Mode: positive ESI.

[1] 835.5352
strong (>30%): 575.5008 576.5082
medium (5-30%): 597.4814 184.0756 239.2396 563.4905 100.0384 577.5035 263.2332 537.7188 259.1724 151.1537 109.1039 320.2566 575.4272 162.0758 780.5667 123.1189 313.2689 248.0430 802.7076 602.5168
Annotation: Likely formula C43H79O13P ([M+H]+, ion C43H80O13P+). Likely class: Glycerophospholipids. It comes off at 443 s.
Assigned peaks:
m/z 575.4272 C35H59O6+
m/z 575.5008 C37H67O4+
m/z 577.5035 C33H69O7+
m/z 597.4814 C32H70O7P+

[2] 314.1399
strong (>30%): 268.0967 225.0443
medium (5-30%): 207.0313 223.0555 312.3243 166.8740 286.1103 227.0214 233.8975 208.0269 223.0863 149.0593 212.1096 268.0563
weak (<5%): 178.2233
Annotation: [M+H]+ of C18H19NO4; best candidate, uncertain: Coumarin 314, CCOC(=O)c1cc2cc3c4c(c2oc1=O)CCCN4CCC3. It comes off at 343 s.

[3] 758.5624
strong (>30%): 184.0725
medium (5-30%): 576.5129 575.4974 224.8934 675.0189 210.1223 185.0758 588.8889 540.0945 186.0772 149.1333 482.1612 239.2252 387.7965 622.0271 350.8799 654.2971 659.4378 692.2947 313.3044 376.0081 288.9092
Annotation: A weak lead: PC 34:2, C42H80NO8P, [M+H]+. It comes off at 354 s.
Assigned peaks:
m/z 149.1333 C11H17+
m/z 184.0725 C5H15NO4P+

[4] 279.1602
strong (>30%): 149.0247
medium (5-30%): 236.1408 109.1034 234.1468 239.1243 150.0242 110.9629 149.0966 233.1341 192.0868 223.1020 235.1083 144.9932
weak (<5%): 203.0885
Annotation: Likely formula C16H22O4 ([M+H]+, ion C16H23O4+). It comes off at 386 s.

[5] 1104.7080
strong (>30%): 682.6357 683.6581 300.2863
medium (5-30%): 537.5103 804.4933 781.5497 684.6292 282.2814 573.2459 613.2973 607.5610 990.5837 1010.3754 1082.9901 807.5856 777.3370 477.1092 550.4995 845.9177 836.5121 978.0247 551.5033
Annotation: Best ion formula, uncertain: C54H107NO19P+. This scan alone may not settle the call. It comes off at 434 s.
Chance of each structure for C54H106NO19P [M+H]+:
MIPC-D (C24), CCCCCCCCCCCCCCCCCCCCCC(O)C(O)C(=O)NC(COP(=O)(O)OC1C(O)C(O)C(O)C(O)C1OC1OC(CO)C(O)C(O)C1O)C(O)C(O)CCCCCCCCCCCCCC 0.23
something else 0.77
Assigned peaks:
m/z 613.2973 C27H50O13P+
m/z 682.6357 C42H84NO5+
m/z 683.6581 C43H87O5+
m/z 807.5856 C43H83O13+
m/z 836.5121 C38H79NO16P+

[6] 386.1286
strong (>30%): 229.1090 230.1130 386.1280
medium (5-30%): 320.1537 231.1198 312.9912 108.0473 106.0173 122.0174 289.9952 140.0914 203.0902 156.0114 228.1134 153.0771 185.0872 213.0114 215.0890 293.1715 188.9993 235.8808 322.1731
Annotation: Likely formula C18H19N5O3S ([M+H]+, ion C18H20N5O3S+). It comes off at 302 s.
Chance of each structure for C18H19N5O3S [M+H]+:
Nc1ccc(S(=O)(=O)Nc2nc3ccccc3nc2N2CCOCC2)cc1 0.13
COc1ccc(C)c(Nc2nccnc2NS(=O)(=O)c2cccc(N)c2)c1 0.12
something else 0.75
Assigned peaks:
m/z 108.0473 C3H10NOS+
m/z 153.0771 C6H9N4O+
m/z 156.0114 C6H6NO2S+
m/z 215.0890 C14H15S+
m/z 229.1090 C12H13N4O+
m/z 231.1198 C15H19S+
m/z 386.1280 C18H20N5O3S+ (precursor)

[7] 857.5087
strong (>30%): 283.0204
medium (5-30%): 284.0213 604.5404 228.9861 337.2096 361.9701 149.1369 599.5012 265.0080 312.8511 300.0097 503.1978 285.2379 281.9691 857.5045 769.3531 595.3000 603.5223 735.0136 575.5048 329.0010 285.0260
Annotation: Best ion formula, uncertain: C43H79NaO13P+. It comes off at 417 s.
Assigned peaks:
m/z 228.9861 C6H7NaO6P+
m/z 503.1978 C21H37NaO10P+
m/z 575.5048 C37H67O4+
m/z 595.3000 C29H49NaO9P+
m/z 857.5045 C43H79NaO13P+ (precursor)

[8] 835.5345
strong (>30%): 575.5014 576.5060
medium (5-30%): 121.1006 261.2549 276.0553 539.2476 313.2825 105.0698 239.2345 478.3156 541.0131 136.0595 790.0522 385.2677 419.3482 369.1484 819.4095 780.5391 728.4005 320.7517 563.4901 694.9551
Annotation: Likely the lipid PI 34:2 (C43H79O13P, [M+H]+). It comes off at 393 s.
Assigned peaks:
m/z 105.0698 C8H9+
m/z 121.1006 C9H13+
m/z 239.2345 C16H31O+
m/z 261.2549 C19H33+
m/z 419.3482 C27H47O3+
m/z 575.5014 C37H67O4+

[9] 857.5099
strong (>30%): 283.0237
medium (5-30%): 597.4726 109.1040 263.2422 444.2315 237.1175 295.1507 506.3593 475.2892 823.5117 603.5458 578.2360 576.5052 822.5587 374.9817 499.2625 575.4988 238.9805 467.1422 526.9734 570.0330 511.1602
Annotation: A weak lead: PI 34:2, C43H79O13P, [M+Na]+. It comes off at 434 s.
Assigned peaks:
m/z 295.1507 C14H24NaO5+
m/z 511.1602 C20H32O13P+

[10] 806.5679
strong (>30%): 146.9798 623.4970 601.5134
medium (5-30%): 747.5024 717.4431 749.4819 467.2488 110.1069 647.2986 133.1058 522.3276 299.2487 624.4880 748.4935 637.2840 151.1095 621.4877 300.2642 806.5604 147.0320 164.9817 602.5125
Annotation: Best ion formula, uncertain: C46H81NO8P+. It comes off at 442 s.

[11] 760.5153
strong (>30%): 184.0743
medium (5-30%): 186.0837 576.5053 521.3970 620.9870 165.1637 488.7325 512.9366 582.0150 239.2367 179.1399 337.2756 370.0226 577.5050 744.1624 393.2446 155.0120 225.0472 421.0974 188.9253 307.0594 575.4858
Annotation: A weak lead: PS 34:2, C40H74NO10P, [M+H]+. It comes off at 335 s.
Assigned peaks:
m/z 165.1637 C12H21+
m/z 239.2367 C16H31O+
m/z 521.3970 C28H58O6P+
m/z 575.4858 C33H67O7+
m/z 576.5053 C33H71NO4P+

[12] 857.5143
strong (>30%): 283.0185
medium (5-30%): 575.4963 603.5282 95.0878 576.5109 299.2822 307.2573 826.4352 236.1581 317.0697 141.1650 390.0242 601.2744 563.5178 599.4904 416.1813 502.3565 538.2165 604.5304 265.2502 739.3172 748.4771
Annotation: Likely formula C43H79O13P ([M+Na]+, ion C43H79NaO13P+). Likely class: Glycerophospholipids. It comes off at 441 s.
Assigned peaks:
m/z 601.2744 C27H47NaO11P+

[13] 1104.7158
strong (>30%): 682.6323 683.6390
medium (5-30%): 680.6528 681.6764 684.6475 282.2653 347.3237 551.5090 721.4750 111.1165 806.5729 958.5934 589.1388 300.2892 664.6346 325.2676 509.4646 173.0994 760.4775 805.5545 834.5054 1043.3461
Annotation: Best ion formula, uncertain: C54H107NO19P+. It comes off at 451 s.
Chance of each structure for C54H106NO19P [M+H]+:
MIPC-D (C24), CCCCCCCCCCCCCCCCCCCCCC(O)C(O)C(=O)NC(COP(=O)(O)OC1C(O)C(O)C(O)C(O)C1OC1OC(CO)C(O)C(O)C1O)C(O)C(O)CCCCCCCCCCCCCC 0.29
something else 0.71
Assigned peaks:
m/z 111.1165 C8H15+
m/z 300.2892 C18H38NO2+
m/z 680.6528 C43H86NO4+
m/z 681.6764 C44H89O4+
m/z 682.6323 C42H84NO5+
m/z 684.6475 C42H86NO5+
m/z 721.4750 C37H69O13+
m/z 806.5729 C39H85NO13P+

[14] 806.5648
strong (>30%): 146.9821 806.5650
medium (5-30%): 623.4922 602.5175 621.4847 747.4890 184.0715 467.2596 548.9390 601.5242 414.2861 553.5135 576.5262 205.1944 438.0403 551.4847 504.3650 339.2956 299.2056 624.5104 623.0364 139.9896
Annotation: Best ion formula, uncertain: C46H81NO8P+. It comes off at 441 s.

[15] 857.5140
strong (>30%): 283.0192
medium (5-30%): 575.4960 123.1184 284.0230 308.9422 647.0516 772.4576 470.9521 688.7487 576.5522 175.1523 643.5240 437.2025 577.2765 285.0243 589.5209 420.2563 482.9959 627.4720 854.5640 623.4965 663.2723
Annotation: Likely formula C43H79O13P ([M+Na]+, ion C43H79NaO13P+). Likely class: Glycerophospholipids. It comes off at 448 s.
Assigned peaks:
m/z 589.5209 C38H69O4+

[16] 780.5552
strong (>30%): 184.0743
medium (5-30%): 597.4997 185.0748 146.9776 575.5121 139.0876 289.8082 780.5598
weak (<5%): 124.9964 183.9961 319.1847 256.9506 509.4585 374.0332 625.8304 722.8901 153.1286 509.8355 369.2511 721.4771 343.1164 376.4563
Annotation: Likely the lipid PC 36:5 (C44H78NO8P, [M+H]+). It comes off at 397 s.
Assigned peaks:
m/z 575.5121 C34H72O4P+
m/z 780.5598 C44H79NO8P+ (precursor)

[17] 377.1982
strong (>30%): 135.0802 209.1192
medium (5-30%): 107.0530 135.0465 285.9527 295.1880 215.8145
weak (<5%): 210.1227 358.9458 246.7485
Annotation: Likely Bisphenol A bis(2,3-dihydroxypropyl) ether, CC(C)(c1ccc(OCC(O)CO)cc1)c1ccc(OCC(O)CO)cc1 (C21H28O6, [M+H]+). This scan alone may not settle the call. It comes off at 243 s.
Chance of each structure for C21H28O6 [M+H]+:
Bisphenol A bis(2,3-dihydroxypropyl) ether, CC(C)(c1ccc(OCC(O)CO)cc1)c1ccc(OCC(O)CO)cc1 0.77
something else 0.23
Assigned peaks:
m/z 135.0802 C9H11O+
m/z 295.1880 C17H27O4+ (loss of C4H2O2)

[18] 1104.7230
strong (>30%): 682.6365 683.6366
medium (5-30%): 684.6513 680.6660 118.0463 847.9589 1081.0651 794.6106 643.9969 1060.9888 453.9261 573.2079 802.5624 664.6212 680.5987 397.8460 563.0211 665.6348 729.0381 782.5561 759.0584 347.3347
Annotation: Best ion formula, uncertain: C54H107NO19P+. This scan alone may not settle the call. It comes off at 436 s.
Chance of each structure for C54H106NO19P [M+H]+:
MIPC-D (C24), CCCCCCCCCCCCCCCCCCCCCC(O)C(O)C(=O)NC(COP(=O)(O)OC1C(O)C(O)C(O)C(O)C1OC1OC(CO)C(O)C(O)C1O)C(O)C(O)CCCCCCCCCCCCCC 0.24
something else 0.76
Assigned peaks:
m/z 664.6212 C42H82NO4+
m/z 680.5987 C38H83NO6P+
m/z 682.6365 C42H84NO5+
m/z 684.6513 C42H86NO5+
m/z 802.5624 C43H80NO12+

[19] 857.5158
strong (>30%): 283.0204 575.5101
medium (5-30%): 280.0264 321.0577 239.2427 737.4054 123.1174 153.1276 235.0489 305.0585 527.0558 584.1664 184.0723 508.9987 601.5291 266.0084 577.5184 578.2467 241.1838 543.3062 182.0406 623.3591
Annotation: Likely the lipid PI 34:2 (C43H79O13P, [M+Na]+). It comes off at 396 s.
Assigned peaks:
m/z 123.1174 C9H15+
m/z 153.1276 C10H17O+
m/z 235.0489 C10H13NaO3P+

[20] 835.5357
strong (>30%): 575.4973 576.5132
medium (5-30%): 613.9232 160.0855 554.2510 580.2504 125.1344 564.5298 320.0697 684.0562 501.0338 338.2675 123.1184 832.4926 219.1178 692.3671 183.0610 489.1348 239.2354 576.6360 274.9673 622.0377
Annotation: Best ion formula, uncertain: C43H80O13P+. It comes off at 410 s.
Assigned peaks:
m/z 219.1178 C17H15+
m/z 239.2354 C16H31O+

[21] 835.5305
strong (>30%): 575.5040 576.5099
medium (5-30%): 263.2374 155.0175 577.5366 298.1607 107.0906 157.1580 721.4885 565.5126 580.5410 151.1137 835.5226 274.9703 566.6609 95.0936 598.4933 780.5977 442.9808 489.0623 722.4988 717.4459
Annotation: Likely formula C43H79O13P ([M+H]+, ion C43H80O13P+). Likely class: Glycerophospholipids. It comes off at 442 s.
Assigned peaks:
m/z 155.0175 C3H7O7+
m/z 157.1580 C10H21O+
m/z 263.2374 C18H31O+
m/z 575.5040 C37H67O4+
m/z 577.5366 C41H69O+
m/z 835.5226 C43H80O13P+ (precursor)

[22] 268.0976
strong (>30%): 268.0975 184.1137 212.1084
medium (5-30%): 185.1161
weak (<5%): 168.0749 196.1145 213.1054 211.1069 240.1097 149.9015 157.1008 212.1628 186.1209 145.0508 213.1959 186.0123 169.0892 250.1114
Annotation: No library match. Formula candidates: C13H18NO3S+, score 0.32. It comes off at 291 s.

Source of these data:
Instrument: maXis
Preparation in this study: Fungus garden extracted with DCM:MeOH 2:1; UPLC on Kinetex 1.7 um C18 column (50x2.1 mm) with maXis Q-TOF (Bruker) ESI MS/MS.
Run type: standard
Method: C18 UHPLC, maXis Q-TOF ESI
Title: 20180213 NSF FGA metadata MassIVE
